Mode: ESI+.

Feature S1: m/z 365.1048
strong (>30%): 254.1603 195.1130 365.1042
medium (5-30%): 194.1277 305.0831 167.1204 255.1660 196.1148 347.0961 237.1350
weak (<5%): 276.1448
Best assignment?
Best ion formula, uncertain: C21H17O6+. This scan alone may not settle the call. Much of the strong signal is not assigned to this ion. RT = 0.3 min

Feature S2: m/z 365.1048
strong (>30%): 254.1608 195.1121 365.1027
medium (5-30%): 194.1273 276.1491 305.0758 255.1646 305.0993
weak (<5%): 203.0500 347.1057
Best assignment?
Best ion formula, uncertain: C21H17O6+. This scan alone may not settle the call. Much of the strong signal is not assigned to this ion. RT = 0.3 min

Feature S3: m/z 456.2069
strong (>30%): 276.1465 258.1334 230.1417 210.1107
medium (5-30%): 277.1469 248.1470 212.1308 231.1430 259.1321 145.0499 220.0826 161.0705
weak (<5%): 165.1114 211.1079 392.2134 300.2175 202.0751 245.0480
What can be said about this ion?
Composition C18H34NO12+; not identified further. This ion alone may not settle the call. RT = 0.3 min

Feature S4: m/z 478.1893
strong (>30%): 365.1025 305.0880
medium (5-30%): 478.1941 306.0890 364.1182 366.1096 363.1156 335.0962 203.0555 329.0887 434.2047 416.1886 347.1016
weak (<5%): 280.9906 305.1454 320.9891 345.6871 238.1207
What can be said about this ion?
Composition C18H33NNaO12+; not identified further. This scan alone may not settle the call. RT = 0.3 min

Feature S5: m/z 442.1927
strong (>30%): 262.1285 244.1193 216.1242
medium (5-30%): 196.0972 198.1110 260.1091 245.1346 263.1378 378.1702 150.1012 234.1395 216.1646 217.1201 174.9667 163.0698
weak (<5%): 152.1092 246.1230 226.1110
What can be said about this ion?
Ion C17H32NO12+, likely [M+H]+ of C17H31NO12; structure open. RT = 0.4 min.
Annotated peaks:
m/z 196.0972 C10H14NO3+
m/z 198.1110 C10H16NO3+
m/z 216.1242 C10H18NO4+
m/z 244.1193 C11H18NO5+
m/z 262.1285 C11H20NO6+

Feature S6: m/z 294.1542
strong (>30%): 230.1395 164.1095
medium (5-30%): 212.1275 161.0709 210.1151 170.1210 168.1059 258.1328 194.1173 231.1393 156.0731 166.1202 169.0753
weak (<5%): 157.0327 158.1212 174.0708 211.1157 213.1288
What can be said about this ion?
[M+H]+ of C12H23NO7; a weak lead is CC(C)CC(NC(C=O)C(O)C(O)C(O)CO)C(=O)O or something close to it. RT = 0.4 min.
Candidates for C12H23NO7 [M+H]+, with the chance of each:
CC(C)CC(NC(C=O)C(O)C(O)C(O)CO)C(=O)O, p=56%
none of these, p=44%
Annotated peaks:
m/z 194.1173 C11H16NO2+
m/z 212.1275 C11H18NO3+ (CH6O4 lost)
m/z 230.1395 C11H20NO4+ (CH2O2 + H2O lost)
m/z 258.1328 C12H20NO5+ (2 H2O lost)

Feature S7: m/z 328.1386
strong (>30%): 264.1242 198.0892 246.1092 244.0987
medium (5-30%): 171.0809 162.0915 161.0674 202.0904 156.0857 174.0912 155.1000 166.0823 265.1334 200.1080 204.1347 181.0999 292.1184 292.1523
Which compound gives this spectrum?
Ion C15H22NO7+, likely [M+H]+ of C15H21NO7; structure open. RT = 0.4 min.
Annotated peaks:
m/z 162.0915 C10H12NO+
m/z 171.0809 C12H11O+
m/z 174.0912 C11H12NO+
m/z 181.0999 C14H13+
m/z 198.0892 C10H14O4+•
m/z 200.1080 C13H14NO+
m/z 264.1242 C14H18NO4+ (CH2O2 + H2O lost)
m/z 292.1184 C15H18NO5+ (2 H2O lost)

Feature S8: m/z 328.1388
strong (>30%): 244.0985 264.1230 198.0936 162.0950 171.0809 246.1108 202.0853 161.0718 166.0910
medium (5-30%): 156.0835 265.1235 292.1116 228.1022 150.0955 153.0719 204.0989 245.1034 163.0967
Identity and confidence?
Losses from the precursor: CH2O2 + H2O to 264.1230. Formula: undetermined. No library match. RT = 0.4 min

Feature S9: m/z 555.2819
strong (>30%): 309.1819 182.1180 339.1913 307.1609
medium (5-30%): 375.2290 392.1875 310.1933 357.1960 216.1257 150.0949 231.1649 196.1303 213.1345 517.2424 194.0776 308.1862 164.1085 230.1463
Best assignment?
Formula: undetermined. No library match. RT = 0.5 min

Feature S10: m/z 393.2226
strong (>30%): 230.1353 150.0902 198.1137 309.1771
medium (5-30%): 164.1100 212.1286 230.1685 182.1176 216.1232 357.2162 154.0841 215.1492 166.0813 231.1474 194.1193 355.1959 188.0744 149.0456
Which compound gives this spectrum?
Best ion formula, uncertain: C17H33N2O8+. This scan alone may not settle the call. RT = 0.5 min

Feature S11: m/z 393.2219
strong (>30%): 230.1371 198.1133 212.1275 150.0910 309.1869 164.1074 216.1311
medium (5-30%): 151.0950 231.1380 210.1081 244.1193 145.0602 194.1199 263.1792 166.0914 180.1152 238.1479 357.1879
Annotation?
Ion C17H33N2O8+, likely [M+H]+ of C17H32N2O8; structure open. This scan alone may not settle the call. RT = 0.5 min.
Annotated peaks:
m/z 145.0602 C5H9N2O3+
m/z 150.0910 C9H12NO+
m/z 164.1074 C10H14NO+
m/z 180.1152 C11H16O2+•
m/z 198.1133 C10H16NO3+
m/z 212.1275 C11H18NO3+
m/z 230.1371 C11H20NO4+
m/z 244.1193 C11H18NO5+

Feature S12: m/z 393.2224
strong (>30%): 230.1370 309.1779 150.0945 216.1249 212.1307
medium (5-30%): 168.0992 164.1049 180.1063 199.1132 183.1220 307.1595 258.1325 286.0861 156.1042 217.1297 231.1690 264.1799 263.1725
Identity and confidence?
Ion C17H33N2O8+, likely [M+H]+ of C17H32N2O8; structure open. Likely class: Carboxylic acids and derivatives. This scan alone may not settle the call. RT = 0.5 min.
Annotated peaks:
m/z 212.1307 C14H16N2+•
m/z 216.1249 C13H16N2O+•
m/z 230.1370 C11H20NO4+
m/z 231.1690 C11H23N2O3+
m/z 258.1325 C12H20NO5+
m/z 264.1799 C12H26NO5+

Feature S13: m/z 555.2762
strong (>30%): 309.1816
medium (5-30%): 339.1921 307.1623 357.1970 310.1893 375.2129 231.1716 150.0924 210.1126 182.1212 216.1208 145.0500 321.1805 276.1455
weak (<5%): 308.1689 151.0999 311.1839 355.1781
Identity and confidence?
Losses from the precursor: C6H12O6 to 375.2129, C12H20O10 to 231.1716. Formula: undetermined. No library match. RT = 0.5 min

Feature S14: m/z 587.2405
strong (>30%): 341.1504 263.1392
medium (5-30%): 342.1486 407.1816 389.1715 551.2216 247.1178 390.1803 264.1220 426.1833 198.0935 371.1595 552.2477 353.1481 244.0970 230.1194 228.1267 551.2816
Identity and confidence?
Best ion formula, uncertain: C26H39N2O13+. RT = 1.2 min.
Annotated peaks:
m/z 244.0970 C14H14NO3+
m/z 247.1178 C11H19O6+
m/z 263.1392 C14H19N2O3+
m/z 264.1220 C14H18NO4+
m/z 389.1715 C20H25N2O6+
m/z 407.1816 C20H27N2O7+
m/z 551.2216 C26H35N2O11+ (2 H2O lost)

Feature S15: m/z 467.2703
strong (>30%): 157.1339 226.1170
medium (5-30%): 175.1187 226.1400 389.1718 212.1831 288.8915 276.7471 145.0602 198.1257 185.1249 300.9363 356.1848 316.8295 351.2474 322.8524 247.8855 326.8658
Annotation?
Low-mass fragments fit 157.1339 C8H17N2O+, 145.0602 C5H9N2O3+. Formula: undetermined. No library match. RT = 3.3 min

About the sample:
Study design: Pseudomonas psychrophila JB418 was grown on 10% cheese curd agar and extracted with acetonitrile for LC-MS/MS. Individual biological replicates, a pooled replicate, medium controls and solvent blanks were analysed.
Extract: acetonitrile
Run type: medium control
Medium: 10% cheese curd agar
Method: Bruker compact qTOF, 90% methanol
Title: 20200311 Pseudomonas psychrophila sp JB418 MS2
